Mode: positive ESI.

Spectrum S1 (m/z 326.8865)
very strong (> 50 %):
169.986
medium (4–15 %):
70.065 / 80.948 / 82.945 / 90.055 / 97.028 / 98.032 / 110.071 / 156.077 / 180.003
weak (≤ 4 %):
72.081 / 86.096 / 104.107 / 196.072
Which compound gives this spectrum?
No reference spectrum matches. Formula: undetermined. Low-mass fragments fit 110.071 C5H8N3+, 97.028 C5H5O2+, 70.065 C4H8N+. Eluted at 0.2 min.

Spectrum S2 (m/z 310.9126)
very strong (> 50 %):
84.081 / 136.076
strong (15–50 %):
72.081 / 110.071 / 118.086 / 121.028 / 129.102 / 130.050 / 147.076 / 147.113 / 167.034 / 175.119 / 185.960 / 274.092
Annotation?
Likely inorganic or metal-containing ion. A better scan would help confirm this. Eluted at 0.2 min.

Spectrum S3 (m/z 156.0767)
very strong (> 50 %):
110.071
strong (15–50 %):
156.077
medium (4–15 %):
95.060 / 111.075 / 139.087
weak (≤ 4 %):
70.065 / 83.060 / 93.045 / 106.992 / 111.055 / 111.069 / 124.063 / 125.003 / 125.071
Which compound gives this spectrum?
[M+H]+ of C6H9N3O2, probably histidine, NC(Cc1c[nH]cn1)C(=O)O. Likely class: Carboxylic acids and derivatives. Eluted at 0.3 min.
Peak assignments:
  m/z 156.077 precursor
  m/z 110.071 C5H8N3+ histidine immonium
  m/z 95.060 C5H7N2+
Structure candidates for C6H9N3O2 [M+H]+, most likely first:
  histidine, NC(Cc1c[nH]cn1)C(=O)O, p=0.89
  none of these, p=0.11

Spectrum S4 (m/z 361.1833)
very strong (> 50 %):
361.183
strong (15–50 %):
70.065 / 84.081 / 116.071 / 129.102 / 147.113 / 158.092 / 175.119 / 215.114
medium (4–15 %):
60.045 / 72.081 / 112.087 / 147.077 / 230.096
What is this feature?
Tentative composition C13H25N6O6+. The call may need more than this one scan. Eluted at 0.3 min.
Peak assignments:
  m/z 361.183 precursor
  m/z 215.114 C8H15N4O3+
  m/z 175.119 C6H15N4O2+
  m/z 158.092 C6H12N3O2+
  m/z 147.113 C6H15N2O2+
  m/z 147.077 C5H11N2O3+
  m/z 129.102 C6H13N2O+
  m/z 116.071 C5H10NO2+
  m/z 112.087 C5H10N3+
  m/z 84.081 C5H10N+
  m/z 72.081 C4H10N+
  m/z 70.065 C4H8N+
  m/z 60.045 C2H6NO+

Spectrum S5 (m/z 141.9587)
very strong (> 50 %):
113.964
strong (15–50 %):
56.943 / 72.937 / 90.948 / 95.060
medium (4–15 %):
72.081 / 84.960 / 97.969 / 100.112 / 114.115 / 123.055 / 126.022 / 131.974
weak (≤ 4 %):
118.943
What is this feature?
Likely inorganic or metal-containing ion. Eluted at 0.3 min.

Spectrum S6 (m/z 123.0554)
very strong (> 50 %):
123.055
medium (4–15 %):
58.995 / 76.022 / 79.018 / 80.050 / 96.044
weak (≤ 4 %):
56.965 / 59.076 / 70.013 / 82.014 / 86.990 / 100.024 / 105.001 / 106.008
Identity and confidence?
Ion formula C6H7N2O+; adduct and structure open. Eluted at 0.3 min.

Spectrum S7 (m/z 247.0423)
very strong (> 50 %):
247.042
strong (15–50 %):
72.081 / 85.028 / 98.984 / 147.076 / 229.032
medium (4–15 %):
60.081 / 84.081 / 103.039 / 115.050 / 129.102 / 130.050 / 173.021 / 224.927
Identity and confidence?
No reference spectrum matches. Candidate ion formulas, none certain: C5H15N2O5S2+ 0.13. Neutral losses: H2O to 229.032. Low-mass fragments fit 115.050 C4H7N2O2+, 103.039 C4H7O3+, 85.028 C4H5O2+. Commonly read as 85.028 (the acylcarnitine marker), though other structures fit. Eluted at 0.3 min.

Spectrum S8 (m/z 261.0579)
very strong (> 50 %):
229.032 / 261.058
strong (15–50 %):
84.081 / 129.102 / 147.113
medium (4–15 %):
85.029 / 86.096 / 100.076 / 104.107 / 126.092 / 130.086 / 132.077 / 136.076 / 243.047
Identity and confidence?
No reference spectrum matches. Formula: undetermined. Neutral losses: H2O to 243.047, CH4O to 229.032. Low-mass fragments fit 85.029 C4H5O2+. Eluted at 0.3 min.

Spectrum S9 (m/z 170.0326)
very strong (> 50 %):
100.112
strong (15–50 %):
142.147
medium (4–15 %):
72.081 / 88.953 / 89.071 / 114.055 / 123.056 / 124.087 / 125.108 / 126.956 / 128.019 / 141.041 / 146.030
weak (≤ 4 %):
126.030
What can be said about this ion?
Tentative composition C4H9KN3O2+. This ion alone may not settle the call. Much of the strong signal is not assigned to this ion. Eluted at 0.3 min.

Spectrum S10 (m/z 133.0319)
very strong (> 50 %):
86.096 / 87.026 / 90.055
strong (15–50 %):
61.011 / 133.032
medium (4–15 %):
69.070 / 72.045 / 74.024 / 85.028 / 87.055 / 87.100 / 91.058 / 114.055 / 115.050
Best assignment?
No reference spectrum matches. Formula: undetermined. Neutral losses: CH2O2 to 87.026. Low-mass fragments fit 85.028 C4H5O2+, 72.045 C3H6NO+, 69.070 C5H9+. Eluted at 0.3 min.

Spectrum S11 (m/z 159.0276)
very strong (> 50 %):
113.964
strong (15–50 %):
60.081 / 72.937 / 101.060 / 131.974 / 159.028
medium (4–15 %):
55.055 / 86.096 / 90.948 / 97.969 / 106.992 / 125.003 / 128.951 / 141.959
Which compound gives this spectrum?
Likely inorganic or metal-containing ion. Eluted at 0.3 min.

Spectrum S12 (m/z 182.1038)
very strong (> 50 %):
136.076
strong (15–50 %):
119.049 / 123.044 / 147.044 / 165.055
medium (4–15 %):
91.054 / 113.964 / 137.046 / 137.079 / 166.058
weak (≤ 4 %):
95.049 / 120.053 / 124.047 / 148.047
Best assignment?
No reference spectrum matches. Formula: undetermined. Low-mass fragments fit 137.046 C5H5N4O+, 136.076 C8H10NO+, 123.044 C7H7O2+. Commonly read as 136.076 (tyrosine immonium), though other structures fit. Eluted at 0.3 min.

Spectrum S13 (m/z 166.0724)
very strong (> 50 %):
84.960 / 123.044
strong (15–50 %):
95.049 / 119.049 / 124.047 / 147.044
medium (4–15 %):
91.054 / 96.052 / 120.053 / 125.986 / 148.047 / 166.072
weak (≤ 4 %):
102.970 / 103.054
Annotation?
Tentative composition C6H8N5O+. Eluted at 0.3 min.

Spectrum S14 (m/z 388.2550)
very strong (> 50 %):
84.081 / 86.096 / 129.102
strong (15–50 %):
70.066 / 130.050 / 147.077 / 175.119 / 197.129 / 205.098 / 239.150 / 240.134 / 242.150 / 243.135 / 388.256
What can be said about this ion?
[M+H]+ of C17H33N5O5; a weak lead is Lys-Gln-Ile, CCC(C)C(NC(=O)C(CCC(N)=O)NC(=O)C(N)CCCCN)C(=O)O or something close to it. Eluted at 0.4 min.
Peak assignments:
  m/z 388.256 precursor
  m/z 243.135 C11H19N2O4+
  m/z 242.150 C11H20N3O3+
  m/z 240.134 C11H18N3O3+
  m/z 239.150 C11H19N4O2+
  m/z 205.098 C11H13N2O2+
  m/z 197.129 C10H17N2O2+
  m/z 175.119 C6H15N4O2+
  m/z 147.077 C5H11N2O3+
  m/z 130.050 C5H8NO3+
  m/z 129.102 C6H13N2O+
  m/z 86.096 C5H12N+
  m/z 84.081 C5H10N+
  m/z 70.066 C4H8N+
Structure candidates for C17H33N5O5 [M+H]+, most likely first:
  Lys-Gln-Leu, CC(C)CC(NC(=O)C(CCC(N)=O)NC(=O)C(N)CCCCN)C(=O)O, p=0.06
  Lys-Gln-Ile, CCC(C)C(NC(=O)C(CCC(N)=O)NC(=O)C(N)CCCCN)C(=O)O, p=0.05
  none of these, p=0.89

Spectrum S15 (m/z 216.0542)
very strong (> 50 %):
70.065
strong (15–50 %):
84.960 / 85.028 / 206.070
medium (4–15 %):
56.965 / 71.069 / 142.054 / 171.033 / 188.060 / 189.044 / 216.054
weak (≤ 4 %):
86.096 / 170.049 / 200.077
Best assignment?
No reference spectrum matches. Formula: undetermined. Low-mass fragments fit 85.028 C4H5O2+, 70.065 C4H8N+. Commonly read as 70.065 (proline immonium), though other structures fit. Eluted at 0.4 min.

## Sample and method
Organism or sample type: Mus sp.
MS platform: Q Exactive
Material: small intestine lumen contents
Project: Mice GI lumen contents
